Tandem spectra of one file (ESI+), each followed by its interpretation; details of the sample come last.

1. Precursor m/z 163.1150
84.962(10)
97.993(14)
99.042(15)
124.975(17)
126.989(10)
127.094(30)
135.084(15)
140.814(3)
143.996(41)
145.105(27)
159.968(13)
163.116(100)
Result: Losses from the precursor: H2O to 145.105, C2H4 to 135.084, 2 H2O to 127.094. Formula: undetermined. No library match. Retention 3.8 min.

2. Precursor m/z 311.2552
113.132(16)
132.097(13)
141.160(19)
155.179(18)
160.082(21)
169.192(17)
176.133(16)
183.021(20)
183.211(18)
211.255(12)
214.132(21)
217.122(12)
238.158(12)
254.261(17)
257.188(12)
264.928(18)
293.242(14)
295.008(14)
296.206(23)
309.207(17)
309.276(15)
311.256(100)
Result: Fragments with one fitting formula: 155.179 C11H23+, 113.132 C8H17+. Formula: undetermined. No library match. Retention 3.9 min.

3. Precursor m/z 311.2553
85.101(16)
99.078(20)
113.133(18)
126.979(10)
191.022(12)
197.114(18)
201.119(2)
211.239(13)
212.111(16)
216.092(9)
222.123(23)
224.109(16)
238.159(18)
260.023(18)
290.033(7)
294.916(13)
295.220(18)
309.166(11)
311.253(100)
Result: Fragments with one fitting formula: 113.133 C8H17+, 85.101 C6H13+. Formula: undetermined. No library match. Retention 3.9 min.

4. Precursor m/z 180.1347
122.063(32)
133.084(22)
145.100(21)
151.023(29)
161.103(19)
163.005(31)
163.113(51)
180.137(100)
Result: Ion formula probably C9H19NNaO+. Another ion of the same compound would help confirm this. Much of the strong signal is not assigned to this ion. Retention 4.0 min.

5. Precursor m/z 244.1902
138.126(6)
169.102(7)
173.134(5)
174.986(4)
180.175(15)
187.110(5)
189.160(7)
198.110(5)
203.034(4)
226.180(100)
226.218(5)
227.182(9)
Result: Likely formula C13H25NO3 ([M+H]+, ion C13H26NO3+). A better scan would help confirm this. (p = 0.93). Retention 4.1 min.
Fragment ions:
- 226.180 = C13H24NO2+ (loss of H2O)
- 180.175 = C12H22N+ (loss of CH2O2 + H2O)
- 173.134 = C13H17+ (loss of H9NO3)
- 138.126 = C9H16N+ (loss of C4H10O3)

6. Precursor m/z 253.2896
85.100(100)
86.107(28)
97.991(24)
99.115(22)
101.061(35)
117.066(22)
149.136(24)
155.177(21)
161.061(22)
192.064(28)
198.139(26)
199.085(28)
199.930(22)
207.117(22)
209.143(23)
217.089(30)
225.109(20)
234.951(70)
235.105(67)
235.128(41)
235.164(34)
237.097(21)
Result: Ion formula probably C18H37+. Much of the strong signal is not assigned to this ion. Retention 4.1 min.

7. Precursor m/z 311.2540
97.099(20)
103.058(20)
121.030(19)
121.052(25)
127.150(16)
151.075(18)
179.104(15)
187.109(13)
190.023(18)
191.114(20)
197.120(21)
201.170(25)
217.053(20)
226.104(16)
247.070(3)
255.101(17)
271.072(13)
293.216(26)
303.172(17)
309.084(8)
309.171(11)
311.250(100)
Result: Fragments with one fitting formula: 127.150 C9H19+, 97.099 C7H13+. Formula: undetermined. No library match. Retention 4.1 min.

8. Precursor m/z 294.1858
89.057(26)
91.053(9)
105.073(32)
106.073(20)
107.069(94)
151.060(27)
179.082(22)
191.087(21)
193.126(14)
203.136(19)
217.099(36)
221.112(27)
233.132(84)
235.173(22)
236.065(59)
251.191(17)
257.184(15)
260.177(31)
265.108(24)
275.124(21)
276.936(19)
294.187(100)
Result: Ion formula probably C20H24NO+. Much of the strong signal is not assigned to this ion. Retention 4.1 min.

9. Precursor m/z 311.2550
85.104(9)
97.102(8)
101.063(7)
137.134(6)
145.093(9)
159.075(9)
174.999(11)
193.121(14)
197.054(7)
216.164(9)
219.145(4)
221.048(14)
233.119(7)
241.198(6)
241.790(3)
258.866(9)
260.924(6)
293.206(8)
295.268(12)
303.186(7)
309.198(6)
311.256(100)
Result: Fragments with one fitting formula: 137.134 C10H17+, 97.102 C7H13+. Formula: undetermined. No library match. Retention 4.2 min.

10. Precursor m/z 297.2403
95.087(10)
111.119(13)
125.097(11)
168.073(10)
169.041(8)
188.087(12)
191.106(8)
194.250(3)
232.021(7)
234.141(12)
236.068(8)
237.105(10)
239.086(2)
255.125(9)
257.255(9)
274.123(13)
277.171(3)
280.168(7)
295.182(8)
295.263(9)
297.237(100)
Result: Fragments with one fitting formula: 111.119 C8H15+, 95.087 C7H11+. Formula: undetermined. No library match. Retention 4.2 min.

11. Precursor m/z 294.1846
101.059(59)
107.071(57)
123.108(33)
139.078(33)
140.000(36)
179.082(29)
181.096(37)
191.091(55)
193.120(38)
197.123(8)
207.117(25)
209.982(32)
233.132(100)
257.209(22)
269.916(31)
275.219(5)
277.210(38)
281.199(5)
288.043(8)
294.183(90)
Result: Likely Amitriptylinoxide, C[N+](C)([O-])CCC=C1c2ccccc2CCc2ccccc21 (C20H23NO, [M+H]+). Much of the strong signal is not assigned to this ion. Retention 4.2 min.

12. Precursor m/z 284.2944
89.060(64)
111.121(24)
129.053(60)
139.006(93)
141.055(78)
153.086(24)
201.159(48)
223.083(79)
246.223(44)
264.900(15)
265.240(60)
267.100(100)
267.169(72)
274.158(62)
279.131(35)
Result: Ion formula probably C18H38NO+. Much of the strong signal is not assigned to this ion. Retention 4.2 min.

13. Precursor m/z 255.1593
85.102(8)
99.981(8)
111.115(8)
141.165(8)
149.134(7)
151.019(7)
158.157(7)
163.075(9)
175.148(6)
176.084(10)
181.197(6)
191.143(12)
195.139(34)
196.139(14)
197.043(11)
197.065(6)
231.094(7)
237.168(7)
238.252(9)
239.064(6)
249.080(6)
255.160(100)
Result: Ion formula probably C14H23O4+. Another ion of the same compound would help confirm this. Retention 4.3 min.

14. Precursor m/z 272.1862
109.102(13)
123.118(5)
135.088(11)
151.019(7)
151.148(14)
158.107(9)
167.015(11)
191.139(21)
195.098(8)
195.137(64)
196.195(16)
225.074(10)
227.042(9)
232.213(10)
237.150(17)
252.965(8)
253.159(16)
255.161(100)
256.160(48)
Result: Losses from the precursor: NH3 to 255.161, H2O + NH3 to 237.150. Fragments with one fitting formula: 123.118 C9H15+, 109.102 C8H13+. Formula: undetermined. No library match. Retention 4.3 min.

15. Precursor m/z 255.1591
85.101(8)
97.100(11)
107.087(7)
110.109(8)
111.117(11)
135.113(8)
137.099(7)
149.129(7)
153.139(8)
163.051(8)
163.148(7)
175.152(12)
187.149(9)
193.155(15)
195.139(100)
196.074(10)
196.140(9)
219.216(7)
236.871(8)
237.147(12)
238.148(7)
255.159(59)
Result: Ion formula probably C14H23O4+. A better scan would help confirm this. (p = 0.70). Retention 4.3 min.
Fragment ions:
- 255.159 = precursor
- 237.147 = C14H21O3+ (loss of H2O)
- 195.139 = C12H19O2+ (loss of C2H4O2)
- 163.148 = C12H19+ (loss of C2H4O4)
- 111.117 = C8H15+ (loss of C6H8O4)
- 107.087 = C8H11+ (loss of C6H12O4)
- 97.100 = C7H13+ (loss of C7H10O4)
- 85.101 = C6H13+ (loss of C8H10O4)

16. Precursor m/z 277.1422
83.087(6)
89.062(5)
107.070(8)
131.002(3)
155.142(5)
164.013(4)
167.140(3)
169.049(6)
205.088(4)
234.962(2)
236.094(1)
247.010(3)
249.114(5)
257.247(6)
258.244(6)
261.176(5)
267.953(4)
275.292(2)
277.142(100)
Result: Ion formula probably C14H22NaO4+. Another ion of the same compound would help confirm this. Retention 4.3 min.

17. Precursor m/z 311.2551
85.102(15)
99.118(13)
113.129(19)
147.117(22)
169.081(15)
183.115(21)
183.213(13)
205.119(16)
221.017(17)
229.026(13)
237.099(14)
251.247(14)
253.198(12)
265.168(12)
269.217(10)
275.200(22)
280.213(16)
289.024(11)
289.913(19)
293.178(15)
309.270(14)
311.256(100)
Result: Losses from the precursor: CH5N to 280.213. Fragments with one fitting formula: 99.118 C7H15+, 85.102 C6H13+. Formula: undetermined. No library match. Retention 4.3 min.

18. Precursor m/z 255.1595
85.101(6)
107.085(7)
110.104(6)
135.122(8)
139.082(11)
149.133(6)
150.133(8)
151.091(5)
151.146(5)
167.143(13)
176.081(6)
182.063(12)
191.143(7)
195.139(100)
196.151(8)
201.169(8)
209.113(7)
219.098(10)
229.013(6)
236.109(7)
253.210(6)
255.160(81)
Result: Losses from the precursor: C2H4O2 to 195.139. Fragments with one fitting formula: 149.133 C11H17+, 85.101 C6H13+. Formula candidates: C14H23O4+ (38% of fragment height). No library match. Retention 4.3 min.

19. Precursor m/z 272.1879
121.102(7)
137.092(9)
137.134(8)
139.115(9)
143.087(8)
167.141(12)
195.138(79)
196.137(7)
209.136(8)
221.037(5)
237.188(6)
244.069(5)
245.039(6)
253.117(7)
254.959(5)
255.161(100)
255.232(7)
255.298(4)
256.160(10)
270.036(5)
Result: Ion formula probably C14H26NO4+. A better scan would help confirm this. (p = 0.66). Retention 4.3 min.
Fragment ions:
- 255.161 = C14H23O4+ (loss of NH3)
- 195.138 = C12H19O2+ (loss of C2H7NO2)
- 167.141 = C11H19O+ (loss of C3H7NO3)
- 143.087 = C11H11+ (loss of C3H15NO4)
- 137.134 = C10H17+ (loss of C4H9NO4)
- 121.102 = C9H13+ (loss of C5H13NO4)

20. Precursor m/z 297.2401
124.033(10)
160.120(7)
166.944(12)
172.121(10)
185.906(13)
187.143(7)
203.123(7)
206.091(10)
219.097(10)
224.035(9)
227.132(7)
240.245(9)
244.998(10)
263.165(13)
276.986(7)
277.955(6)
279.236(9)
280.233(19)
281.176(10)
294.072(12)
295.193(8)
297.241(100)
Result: Ion formula probably C18H33O3+. A better scan would help confirm this. Retention 4.3 min.

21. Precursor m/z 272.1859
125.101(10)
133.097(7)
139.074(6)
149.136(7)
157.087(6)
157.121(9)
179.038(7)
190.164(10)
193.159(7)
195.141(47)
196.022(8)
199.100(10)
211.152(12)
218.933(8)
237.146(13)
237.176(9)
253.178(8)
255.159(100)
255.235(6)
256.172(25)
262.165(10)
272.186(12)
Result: Ion formula probably C14H26NO4+. (p = 0.57). Retention 4.3 min.
Fragment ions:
- 272.186 = precursor
- 255.159 = C14H23O4+ (loss of NH3)
- 237.146 = C14H21O3+ (loss of H2O + NH3)
- 193.159 = C13H21O+ (loss of CH5NO3)
- 157.121 = C9H17O2+ (loss of C5H9NO2)
- 157.087 = C8H13O3+ (loss of C6H13NO)
- 139.074 = C8H11O2+ (loss of C6H15NO2)

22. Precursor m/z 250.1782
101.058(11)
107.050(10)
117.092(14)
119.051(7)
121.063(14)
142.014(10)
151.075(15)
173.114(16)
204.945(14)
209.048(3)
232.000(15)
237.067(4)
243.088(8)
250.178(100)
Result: Ion formula probably C13H25NNaO2+. Another ion of the same compound would help confirm this. Retention 4.3 min.

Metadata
Mass spectrometer: maXis
Study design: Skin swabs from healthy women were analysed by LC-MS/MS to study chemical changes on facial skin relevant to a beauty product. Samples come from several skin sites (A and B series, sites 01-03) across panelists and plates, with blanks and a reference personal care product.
Run type: blank
Method: C18 reverse phase, ESI positive, maXis
Dataset: Shiseido skin samples
